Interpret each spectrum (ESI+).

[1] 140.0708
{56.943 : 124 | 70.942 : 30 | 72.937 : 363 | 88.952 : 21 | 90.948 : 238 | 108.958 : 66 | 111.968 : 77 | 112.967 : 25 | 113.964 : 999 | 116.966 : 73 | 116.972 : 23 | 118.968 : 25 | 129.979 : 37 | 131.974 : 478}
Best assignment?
Likely inorganic or metal-containing ion. It comes off at 4 s.

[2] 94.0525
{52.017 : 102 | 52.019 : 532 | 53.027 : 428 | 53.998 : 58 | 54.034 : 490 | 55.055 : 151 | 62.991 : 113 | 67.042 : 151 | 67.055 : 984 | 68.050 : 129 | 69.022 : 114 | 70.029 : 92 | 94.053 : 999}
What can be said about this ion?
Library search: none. No confident formula. Mass differences fit HCN to 67.042. Low-mass fragments fit 54.034 C3H4N+, 52.019 C3H2N+. It comes off at 3 s.

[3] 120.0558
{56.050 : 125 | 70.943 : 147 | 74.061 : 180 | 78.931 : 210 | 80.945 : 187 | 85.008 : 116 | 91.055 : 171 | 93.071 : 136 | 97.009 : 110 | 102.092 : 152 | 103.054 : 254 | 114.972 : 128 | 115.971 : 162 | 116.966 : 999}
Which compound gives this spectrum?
Tentative composition C6H6N3+. A better scan would help confirm this. Some main peaks are unassigned, so the spectrum may be mixed. It comes off at 4 s.

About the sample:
Organism: Mus musculus
MS platform: Q Exactive
Time: age 12 weeks
Health: obstructive sleep apnea model
Medium: high-fat diet
Material: feces
Method: RPLC positive mode Q Exactive
Genotype: Ldlr knockout
Treatment: intermittent hypoxia and hypercapnia
Title: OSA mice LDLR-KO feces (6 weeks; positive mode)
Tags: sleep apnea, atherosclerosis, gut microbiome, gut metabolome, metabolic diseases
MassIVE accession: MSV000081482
